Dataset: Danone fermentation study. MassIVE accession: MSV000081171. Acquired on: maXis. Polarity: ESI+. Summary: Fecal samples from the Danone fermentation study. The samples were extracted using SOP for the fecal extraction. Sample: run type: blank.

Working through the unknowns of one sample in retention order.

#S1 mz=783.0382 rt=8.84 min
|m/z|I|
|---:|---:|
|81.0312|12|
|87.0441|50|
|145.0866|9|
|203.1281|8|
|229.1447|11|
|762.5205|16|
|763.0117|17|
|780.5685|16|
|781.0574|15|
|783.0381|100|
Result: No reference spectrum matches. Formula: undetermined. Low-mass fragments fit 145.0866 C7H13O3+, 87.0441 C4H7O2+.

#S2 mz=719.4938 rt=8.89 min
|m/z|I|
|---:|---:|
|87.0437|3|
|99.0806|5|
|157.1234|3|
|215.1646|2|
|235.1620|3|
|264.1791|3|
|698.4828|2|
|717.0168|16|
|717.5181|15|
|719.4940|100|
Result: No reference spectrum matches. Formula: undetermined. Low-mass fragments fit 99.0806 C6H11O+, 87.0437 C4H7O2+.

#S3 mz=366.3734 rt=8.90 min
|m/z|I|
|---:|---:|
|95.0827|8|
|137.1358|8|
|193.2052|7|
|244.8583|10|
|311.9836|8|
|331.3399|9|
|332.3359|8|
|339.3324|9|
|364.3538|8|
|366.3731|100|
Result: Composition C24H48NO+; not identified further. This scan alone may not settle the call.

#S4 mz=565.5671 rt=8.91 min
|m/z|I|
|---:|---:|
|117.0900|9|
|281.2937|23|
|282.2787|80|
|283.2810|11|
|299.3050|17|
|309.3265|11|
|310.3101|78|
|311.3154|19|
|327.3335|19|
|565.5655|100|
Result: Peaks explained: 310.3101 C20H40NO+, 282.2787 C18H36NO+, 281.2937 C18H37N2+. Likely N-[2-(hexadecanoylamino)ethyl]octadecanamide, CCCCCCCCCCCCCCCCCC(=O)NCCNC(=O)CCCCCCCCCCCCCCC or a close isomer (C36H72N2O2, [M+H]+). (p = 0.72).
Ranked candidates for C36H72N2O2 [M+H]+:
N-[2-(hexadecanoylamino)ethyl]octadecanamide, CCCCCCCCCCCCCCCCCC(=O)NCCNC(=O)CCCCCCCCCCCCCCC (72%)
something else (28%)

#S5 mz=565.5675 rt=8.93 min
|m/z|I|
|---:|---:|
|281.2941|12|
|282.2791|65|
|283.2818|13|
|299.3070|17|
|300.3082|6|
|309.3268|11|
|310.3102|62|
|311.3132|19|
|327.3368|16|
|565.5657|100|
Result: Fragments: 310.3102 C20H40NO+, 299.3070 C18H39N2O+, 282.2791 C18H36NO+. Likely N-[2-(hexadecanoylamino)ethyl]octadecanamide, CCCCCCCCCCCCCCCCCC(=O)NCCNC(=O)CCCCCCCCCCCCCCC or a close isomer (C36H72N2O2, [M+H]+). Likely class: Fatty Acyls. (p = 0.73).
Ranked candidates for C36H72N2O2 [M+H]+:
N-[2-(hexadecanoylamino)ethyl]octadecanamide, CCCCCCCCCCCCCCCCCC(=O)NCCNC(=O)CCCCCCCCCCCCCCC (73%)
something else (27%)

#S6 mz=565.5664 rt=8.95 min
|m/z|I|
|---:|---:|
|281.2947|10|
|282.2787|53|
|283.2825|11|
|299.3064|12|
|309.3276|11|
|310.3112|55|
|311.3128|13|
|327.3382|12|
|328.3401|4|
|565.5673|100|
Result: Likely N-[2-(hexadecanoylamino)ethyl]octadecanamide, CCCCCCCCCCCCCCCCCC(=O)NCCNC(=O)CCCCCCCCCCCCCCC or a close isomer (C36H72N2O2, [M+H]+). Likely class: Fatty Acyls. (p = 0.73).
Ranked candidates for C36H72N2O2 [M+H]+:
N-[2-(hexadecanoylamino)ethyl]octadecanamide, CCCCCCCCCCCCCCCCCC(=O)NCCNC(=O)CCCCCCCCCCCCCCC (73%)
something else (27%)

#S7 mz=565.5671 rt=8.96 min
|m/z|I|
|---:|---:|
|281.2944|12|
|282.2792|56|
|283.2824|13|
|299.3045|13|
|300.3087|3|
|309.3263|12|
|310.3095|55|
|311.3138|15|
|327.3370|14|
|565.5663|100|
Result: Likely N-[2-(hexadecanoylamino)ethyl]octadecanamide, CCCCCCCCCCCCCCCCCC(=O)NCCNC(=O)CCCCCCCCCCCCCCC or a close isomer (C36H72N2O2, [M+H]+). Likely class: Fatty Acyls. (p = 0.73).
Ranked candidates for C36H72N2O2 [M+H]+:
N-[2-(hexadecanoylamino)ethyl]octadecanamide, CCCCCCCCCCCCCCCCCC(=O)NCCNC(=O)CCCCCCCCCCCCCCC (73%)
something else (27%)

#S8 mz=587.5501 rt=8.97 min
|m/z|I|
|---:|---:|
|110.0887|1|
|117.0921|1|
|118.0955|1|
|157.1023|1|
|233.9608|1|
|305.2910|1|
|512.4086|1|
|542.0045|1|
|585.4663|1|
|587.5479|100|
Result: Tentative composition C36H72N2NaO2+. This ion alone may not settle the call.

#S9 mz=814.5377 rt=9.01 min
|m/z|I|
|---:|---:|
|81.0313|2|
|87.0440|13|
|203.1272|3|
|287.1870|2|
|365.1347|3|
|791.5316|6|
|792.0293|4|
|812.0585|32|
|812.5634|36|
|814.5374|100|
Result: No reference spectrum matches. Formula: undetermined. Low-mass fragments fit 87.0440 C4H7O2+.

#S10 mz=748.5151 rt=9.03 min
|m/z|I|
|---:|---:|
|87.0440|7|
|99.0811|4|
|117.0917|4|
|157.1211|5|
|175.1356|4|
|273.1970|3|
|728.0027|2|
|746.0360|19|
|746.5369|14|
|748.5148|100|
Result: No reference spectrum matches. Formula: undetermined. Low-mass fragments fit 117.0917 C6H13O2+, 99.0811 C6H11O+, 87.0440 C4H7O2+.

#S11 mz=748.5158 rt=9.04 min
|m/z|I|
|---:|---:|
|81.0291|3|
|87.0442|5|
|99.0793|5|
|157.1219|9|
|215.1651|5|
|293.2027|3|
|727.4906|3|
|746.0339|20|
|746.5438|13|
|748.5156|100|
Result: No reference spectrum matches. Formula: undetermined. Low-mass fragments fit 87.0442 C4H7O2+.

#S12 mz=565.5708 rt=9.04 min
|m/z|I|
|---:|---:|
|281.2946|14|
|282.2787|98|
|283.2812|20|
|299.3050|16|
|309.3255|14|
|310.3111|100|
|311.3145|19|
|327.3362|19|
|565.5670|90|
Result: Main product ions: 327.3362 C20H43N2O+, 310.3111 C20H40NO+, 282.2787 C18H36NO+. Likely N-[2-(hexadecanoylamino)ethyl]octadecanamide, CCCCCCCCCCCCCCCCCC(=O)NCCNC(=O)CCCCCCCCCCCCCCC or a close isomer (C36H72N2O2, [M+H]+). (p = 0.73).
Ranked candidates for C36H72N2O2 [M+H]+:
N-[2-(hexadecanoylamino)ethyl]octadecanamide, CCCCCCCCCCCCCCCCCC(=O)NCCNC(=O)CCCCCCCCCCCCCCC (73%)
something else (27%)

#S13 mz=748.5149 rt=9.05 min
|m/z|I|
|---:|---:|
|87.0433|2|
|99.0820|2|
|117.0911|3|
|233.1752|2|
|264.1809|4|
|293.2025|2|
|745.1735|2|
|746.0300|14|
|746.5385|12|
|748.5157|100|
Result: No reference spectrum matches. Formula: undetermined. Low-mass fragments fit 117.0911 C6H13O2+, 87.0433 C4H7O2+.

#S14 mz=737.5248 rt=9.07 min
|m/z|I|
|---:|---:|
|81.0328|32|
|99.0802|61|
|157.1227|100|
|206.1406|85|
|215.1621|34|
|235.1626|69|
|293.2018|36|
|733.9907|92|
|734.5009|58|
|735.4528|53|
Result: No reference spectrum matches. Formula: undetermined. Low-mass fragments fit 157.1227 C9H17O2+.

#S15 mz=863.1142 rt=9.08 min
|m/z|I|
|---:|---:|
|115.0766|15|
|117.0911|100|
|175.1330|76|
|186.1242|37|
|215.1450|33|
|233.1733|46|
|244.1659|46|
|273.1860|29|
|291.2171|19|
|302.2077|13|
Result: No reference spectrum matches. Formula: undetermined. Low-mass fragments fit 117.0911 C6H13O2+.

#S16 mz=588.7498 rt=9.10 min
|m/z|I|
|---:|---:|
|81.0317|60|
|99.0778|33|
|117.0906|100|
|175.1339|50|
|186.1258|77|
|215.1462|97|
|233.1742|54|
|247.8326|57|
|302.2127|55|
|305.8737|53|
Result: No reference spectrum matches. Formula: undetermined.

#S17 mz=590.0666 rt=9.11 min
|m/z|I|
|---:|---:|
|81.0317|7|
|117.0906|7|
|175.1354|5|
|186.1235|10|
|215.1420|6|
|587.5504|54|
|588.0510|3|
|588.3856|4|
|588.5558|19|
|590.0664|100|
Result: Likely inorganic or metal-containing ion. (p = 0.80)

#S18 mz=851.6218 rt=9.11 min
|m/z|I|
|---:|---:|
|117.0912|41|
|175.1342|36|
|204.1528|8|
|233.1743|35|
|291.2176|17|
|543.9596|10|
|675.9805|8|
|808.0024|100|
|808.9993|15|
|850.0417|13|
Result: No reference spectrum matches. Formula: undetermined. Low-mass fragments fit 117.0912 C6H13O2+.

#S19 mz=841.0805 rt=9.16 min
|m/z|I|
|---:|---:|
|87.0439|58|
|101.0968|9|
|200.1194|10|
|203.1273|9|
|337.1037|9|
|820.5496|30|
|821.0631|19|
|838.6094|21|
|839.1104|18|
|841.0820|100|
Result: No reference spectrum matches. Formula: undetermined. Low-mass fragments fit 101.0968 C6H13O+, 87.0439 C4H7O2+.

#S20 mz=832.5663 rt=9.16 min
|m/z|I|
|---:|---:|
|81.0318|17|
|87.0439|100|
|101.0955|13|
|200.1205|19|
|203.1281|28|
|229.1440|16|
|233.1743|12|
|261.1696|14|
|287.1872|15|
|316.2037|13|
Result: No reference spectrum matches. Formula: undetermined. Low-mass fragments fit 87.0439 C4H7O2+.

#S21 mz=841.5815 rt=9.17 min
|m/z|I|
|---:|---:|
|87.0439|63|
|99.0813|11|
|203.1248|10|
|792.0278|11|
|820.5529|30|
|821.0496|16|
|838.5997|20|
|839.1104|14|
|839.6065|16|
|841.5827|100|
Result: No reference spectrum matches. Formula: undetermined. Low-mass fragments fit 87.0439 C4H7O2+.

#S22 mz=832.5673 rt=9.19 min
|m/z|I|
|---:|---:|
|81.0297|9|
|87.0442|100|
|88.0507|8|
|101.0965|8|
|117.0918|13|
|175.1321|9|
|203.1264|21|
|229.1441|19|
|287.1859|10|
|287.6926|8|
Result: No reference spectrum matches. Formula: undetermined. Low-mass fragments fit 117.0918 C6H13O2+, 101.0965 C6H13O+, 87.0442 C4H7O2+.

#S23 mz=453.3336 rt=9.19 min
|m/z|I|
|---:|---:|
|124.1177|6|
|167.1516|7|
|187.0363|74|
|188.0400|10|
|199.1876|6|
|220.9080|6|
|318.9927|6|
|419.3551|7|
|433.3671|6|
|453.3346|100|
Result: Tentative composition C30H45O3+. This scan alone may not settle the call.

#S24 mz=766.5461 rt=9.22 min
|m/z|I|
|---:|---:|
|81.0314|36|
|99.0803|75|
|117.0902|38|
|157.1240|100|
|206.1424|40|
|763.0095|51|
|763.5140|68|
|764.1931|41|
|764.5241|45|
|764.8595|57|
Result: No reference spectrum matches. Formula: undetermined.

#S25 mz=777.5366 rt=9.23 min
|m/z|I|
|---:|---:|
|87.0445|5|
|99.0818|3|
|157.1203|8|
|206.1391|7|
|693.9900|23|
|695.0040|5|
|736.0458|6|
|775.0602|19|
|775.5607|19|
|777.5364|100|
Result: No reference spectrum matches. Formula: undetermined. Low-mass fragments fit 87.0445 C4H7O2+.

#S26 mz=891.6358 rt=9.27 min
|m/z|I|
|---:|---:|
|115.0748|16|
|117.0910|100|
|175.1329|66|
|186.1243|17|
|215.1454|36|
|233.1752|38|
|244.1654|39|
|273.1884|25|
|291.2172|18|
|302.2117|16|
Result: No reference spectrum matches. Formula: undetermined. Low-mass fragments fit 117.0910 C6H13O2+.

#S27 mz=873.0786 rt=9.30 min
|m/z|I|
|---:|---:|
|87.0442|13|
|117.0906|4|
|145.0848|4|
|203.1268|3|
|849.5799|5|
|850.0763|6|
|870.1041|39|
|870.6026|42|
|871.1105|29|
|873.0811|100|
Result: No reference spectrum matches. Formula: undetermined. Low-mass fragments fit 87.0442 C4H7O2+.

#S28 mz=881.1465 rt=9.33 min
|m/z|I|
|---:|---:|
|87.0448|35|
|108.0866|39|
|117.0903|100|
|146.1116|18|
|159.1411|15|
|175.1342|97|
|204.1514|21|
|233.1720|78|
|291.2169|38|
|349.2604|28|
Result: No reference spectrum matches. Formula: undetermined. Low-mass fragments fit 87.0448 C4H7O2+.

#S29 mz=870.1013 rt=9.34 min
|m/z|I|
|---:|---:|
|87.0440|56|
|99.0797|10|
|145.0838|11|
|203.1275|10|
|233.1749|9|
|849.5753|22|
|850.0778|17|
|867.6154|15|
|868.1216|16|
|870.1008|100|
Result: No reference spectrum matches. Formula: undetermined. Low-mass fragments fit 87.0440 C4H7O2+.

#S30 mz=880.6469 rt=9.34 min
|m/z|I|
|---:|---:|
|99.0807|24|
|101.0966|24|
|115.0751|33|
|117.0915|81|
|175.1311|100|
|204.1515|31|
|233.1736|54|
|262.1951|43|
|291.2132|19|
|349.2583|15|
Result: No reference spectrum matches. Formula: undetermined. Low-mass fragments fit 117.0915 C6H13O2+, 101.0966 C6H13O+, 99.0807 C6H11O+.

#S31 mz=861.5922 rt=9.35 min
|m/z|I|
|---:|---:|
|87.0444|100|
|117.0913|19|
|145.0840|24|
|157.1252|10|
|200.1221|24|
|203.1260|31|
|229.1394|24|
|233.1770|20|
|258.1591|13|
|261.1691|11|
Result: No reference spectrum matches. Formula: undetermined. Low-mass fragments fit 117.0913 C6H13O2+, 87.0444 C4H7O2+.

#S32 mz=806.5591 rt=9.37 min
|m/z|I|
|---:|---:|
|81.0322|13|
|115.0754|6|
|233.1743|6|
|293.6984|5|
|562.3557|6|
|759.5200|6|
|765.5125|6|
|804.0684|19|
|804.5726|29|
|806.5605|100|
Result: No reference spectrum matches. Formula: undetermined. Low-mass fragments fit 115.0754 C6H11O2+.

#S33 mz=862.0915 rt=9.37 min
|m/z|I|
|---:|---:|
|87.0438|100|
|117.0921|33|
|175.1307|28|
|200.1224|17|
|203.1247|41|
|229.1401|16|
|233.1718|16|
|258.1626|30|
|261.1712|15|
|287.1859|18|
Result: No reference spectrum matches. Formula: undetermined. Low-mass fragments fit 87.0438 C4H7O2+.

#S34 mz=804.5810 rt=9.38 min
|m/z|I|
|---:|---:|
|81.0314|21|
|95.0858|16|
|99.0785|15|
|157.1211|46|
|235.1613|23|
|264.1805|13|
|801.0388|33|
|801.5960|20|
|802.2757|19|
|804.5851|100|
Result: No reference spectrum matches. Formula: undetermined. Low-mass fragments fit 95.0858 C7H11+.
